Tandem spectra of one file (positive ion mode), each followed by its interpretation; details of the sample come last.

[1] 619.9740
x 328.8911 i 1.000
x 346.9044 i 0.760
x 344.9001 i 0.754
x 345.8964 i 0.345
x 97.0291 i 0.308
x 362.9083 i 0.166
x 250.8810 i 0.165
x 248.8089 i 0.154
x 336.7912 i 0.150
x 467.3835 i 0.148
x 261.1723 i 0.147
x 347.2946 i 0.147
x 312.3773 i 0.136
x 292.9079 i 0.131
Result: Reads as inorganic or metal-containing ion. RT 56 s.

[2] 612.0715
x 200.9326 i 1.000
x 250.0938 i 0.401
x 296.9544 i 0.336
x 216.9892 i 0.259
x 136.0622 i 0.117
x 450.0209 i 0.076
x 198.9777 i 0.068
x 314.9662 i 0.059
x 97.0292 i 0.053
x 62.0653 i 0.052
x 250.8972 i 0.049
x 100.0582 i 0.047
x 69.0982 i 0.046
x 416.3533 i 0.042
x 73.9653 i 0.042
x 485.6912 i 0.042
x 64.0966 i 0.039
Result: Best ion formula, uncertain: C16H25N5NaO15P2+. RT 57 s.
Peaks:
  m/z 97.0292 C5H5O2+
  m/z 136.0622 C5H6N5+

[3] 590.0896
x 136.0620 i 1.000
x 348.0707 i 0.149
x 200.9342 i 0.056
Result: [M+H]+ of C16H25N5O15P2; probably Adp-glucose, Nc1ncnc2c1ncn2C1OC(COP(=O)(O)OP(=O)(O)OC2OC(CO)C(O)C(O)C2O)C(O)C1O or a near isomer. RT 64 s.
Peaks:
  m/z 136.0620 C5H6N5+
Structure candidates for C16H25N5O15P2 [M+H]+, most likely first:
  Adp-glucose, Nc1ncnc2c1ncn2C1OC(COP(=O)(O)OP(=O)(O)OC2OC(CO)C(O)C(O)C2O)C(O)C1O 0.49
  Nc1ncnc2c1ncn2C1OC(COP(=O)(O)OP(=O)(O)OCC2OC(O)C(O)C(O)C2O)C(O)C1O 0.04
  Nc1ncnc2c1ncn2C1OC(COP(=O)(OC(CO)C(O)C(O)C(O)C=O)OP(=O)(O)O)C(O)C1O 0.03
  none of these 0.44

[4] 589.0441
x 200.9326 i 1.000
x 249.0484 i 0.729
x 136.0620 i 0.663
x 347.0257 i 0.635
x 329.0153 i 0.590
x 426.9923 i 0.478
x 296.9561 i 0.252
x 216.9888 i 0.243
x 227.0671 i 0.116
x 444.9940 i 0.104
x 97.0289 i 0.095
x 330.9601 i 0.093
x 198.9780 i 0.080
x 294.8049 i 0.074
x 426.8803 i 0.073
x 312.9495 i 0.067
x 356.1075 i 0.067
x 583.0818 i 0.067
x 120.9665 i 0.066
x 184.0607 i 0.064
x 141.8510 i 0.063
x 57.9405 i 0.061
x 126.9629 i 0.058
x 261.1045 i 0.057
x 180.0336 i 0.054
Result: [M+Na]+ of C15H24N2O17P2; a weak lead is Uridine diphosphate glucose, O=c1nc(O)ccn1C1OC(COP(=O)(O)OP(=O)(O)OC2OC(CO)C(O)C(O)C2O)C(O)C1O or something close to it. RT 72 s.
Peaks:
  m/z 97.0289 C5H5O2+
  m/z 184.0607 C8H10NO4+
  m/z 198.9780 C5H5NaO5P+
  m/z 227.0671 C9H11N2O5+
  m/z 330.9601 C5H10NaO11P2+
  m/z 426.9923 C9H14N2NaO12P2+
Structure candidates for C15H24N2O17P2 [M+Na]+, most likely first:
  Uridine diphosphate glucose, O=c1nc(O)ccn1C1OC(COP(=O)(O)OP(=O)(O)OC2OC(CO)C(O)C(O)C2O)C(O)C1O 0.58
  O=c1ccn(C2OC(COP(=O)(O)OP(=O)(O)OC3OC(C(O)CO)C(O)C3O)C(O)C2O)c(=O)[nH]1 0.05
  O=CC(O)C(O)C(O)C(CO)OP(=O)(OCC1OC(n2ccc(=O)[nH]c2=O)C(O)C1O)OP(=O)(O)O 0.03
  none of these 0.34

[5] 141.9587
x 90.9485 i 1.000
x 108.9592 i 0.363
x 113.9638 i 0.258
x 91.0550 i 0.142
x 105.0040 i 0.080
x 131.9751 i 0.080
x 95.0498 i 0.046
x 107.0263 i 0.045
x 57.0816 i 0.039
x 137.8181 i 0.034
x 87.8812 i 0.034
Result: Reads as inorganic or metal-containing ion. RT 79 s.

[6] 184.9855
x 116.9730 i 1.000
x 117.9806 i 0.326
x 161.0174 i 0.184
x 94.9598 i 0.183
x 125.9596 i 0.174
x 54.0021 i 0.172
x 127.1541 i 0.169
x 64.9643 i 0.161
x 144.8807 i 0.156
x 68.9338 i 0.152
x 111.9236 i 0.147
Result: Reads as inorganic or metal-containing ion. RT 94 s.

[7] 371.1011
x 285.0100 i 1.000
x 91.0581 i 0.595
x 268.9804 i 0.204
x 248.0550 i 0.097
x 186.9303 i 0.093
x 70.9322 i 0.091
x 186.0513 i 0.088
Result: Reads as siloxane background ion. RT 98 s.

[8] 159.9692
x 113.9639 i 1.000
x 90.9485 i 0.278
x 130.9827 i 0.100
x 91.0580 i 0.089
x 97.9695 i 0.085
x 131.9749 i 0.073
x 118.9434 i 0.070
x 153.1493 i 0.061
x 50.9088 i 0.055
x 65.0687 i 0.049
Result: Reads as inorganic or metal-containing ion. RT 126 s.

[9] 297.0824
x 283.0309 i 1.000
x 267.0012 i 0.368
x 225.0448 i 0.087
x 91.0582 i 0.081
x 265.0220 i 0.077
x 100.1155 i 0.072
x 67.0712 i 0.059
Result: Probably not a sample metabolite as such: iron adduct ion, FeC10H25O4S+. RT 139 s.

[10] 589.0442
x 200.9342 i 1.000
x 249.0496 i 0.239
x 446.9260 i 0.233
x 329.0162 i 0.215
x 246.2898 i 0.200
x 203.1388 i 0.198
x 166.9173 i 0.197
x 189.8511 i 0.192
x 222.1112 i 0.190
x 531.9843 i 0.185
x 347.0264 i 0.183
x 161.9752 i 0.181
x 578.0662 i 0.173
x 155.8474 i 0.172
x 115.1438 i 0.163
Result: C15H24N2NaO17P2+; most likely C15H24N2O17P2 as [M+Na]+. No structure assigned. RT 141 s.

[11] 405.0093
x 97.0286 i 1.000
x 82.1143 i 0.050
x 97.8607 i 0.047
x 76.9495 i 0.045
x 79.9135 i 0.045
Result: [M+H]+ of C9H14N2O12P2; best candidate, uncertain: Uridine 5'-diphosphate, O=c1ccn(C2OC(COP(=O)(O)OP(=O)(O)O)C(O)C2O)c(=O)[nH]1. RT 148 s.
Peaks:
  m/z 97.0286 C5H5O2+
Structure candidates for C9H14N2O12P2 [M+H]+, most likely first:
  Uridine 5'-diphosphate, O=c1ccn(C2OC(COP(=O)(O)OP(=O)(O)O)C(O)C2O)c(=O)[nH]1 0.66
  O=c1ccn(C2OC(COP(=O)(O)O)C(OP(=O)(O)O)C2O)c(=O)[nH]1 0.12
  O=c1cc(P(=O)(O)O)n(C2OC(COP(=O)(O)O)C(O)C2O)c(=O)[nH]1 0.05
  none of these 0.17

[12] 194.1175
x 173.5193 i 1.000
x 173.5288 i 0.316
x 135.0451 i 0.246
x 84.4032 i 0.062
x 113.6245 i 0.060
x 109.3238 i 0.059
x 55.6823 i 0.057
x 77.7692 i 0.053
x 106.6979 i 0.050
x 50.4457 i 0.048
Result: Ion formula C11H16NO2+; adduct and structure open. A better scan would help confirm this. Much of the strong signal is not assigned to this ion. RT 180 s.

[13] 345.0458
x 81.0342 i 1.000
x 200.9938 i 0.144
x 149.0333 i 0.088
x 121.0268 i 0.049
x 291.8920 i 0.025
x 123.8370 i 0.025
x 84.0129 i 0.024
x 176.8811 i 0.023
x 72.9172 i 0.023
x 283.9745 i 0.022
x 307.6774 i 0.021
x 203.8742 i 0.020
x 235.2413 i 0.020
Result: [M+Na]+ of C10H15N2O8P; probably Thymidine 5'-monophosphate, Cc1cn(C2CC(O)C(COP(=O)(O)O)O2)c(=O)nc1O or a near isomer. Class: Pyrimidine nucleotides. RT 186 s.
Peaks:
  m/z 81.0342 C5H5O+
  m/z 121.0268 C5H6NaO2+
  m/z 200.9938 C5H7NaO5P+
Structure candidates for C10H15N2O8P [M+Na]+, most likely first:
  Thymidine 5'-monophosphate, Cc1cn(C2CC(O)C(COP(=O)(O)O)O2)c(=O)nc1O 0.49
  none of these 0.51

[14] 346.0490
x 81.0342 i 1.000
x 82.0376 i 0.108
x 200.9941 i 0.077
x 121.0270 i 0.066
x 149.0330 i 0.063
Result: [M+Na]+ of C10H15N2O8P; probably Thymidine 5'-monophosphate, Cc1cn(C2CC(O)C(COP(=O)(O)O)O2)c(=O)nc1O or a near isomer. What was isolated is the M+1 isotope of that ion. RT 191 s.

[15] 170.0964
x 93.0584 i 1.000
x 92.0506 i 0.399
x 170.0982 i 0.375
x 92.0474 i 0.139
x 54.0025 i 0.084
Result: Ion formula C12H12N+; adduct and structure open. A better scan would help confirm this. RT 193 s.
Peaks:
  m/z 92.0506 C6H6N+ (loss of C6H6)
  m/z 93.0584 C6H7N+•
  m/z 170.0982 C12H12N+ (precursor)

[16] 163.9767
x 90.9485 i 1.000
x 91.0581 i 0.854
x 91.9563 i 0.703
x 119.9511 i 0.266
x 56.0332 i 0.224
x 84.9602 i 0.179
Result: Reads as inorganic or metal-containing ion. RT 196 s.

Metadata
Acquired on: Thermo Fusion
Material: metabolite standards
Run type: standard
Data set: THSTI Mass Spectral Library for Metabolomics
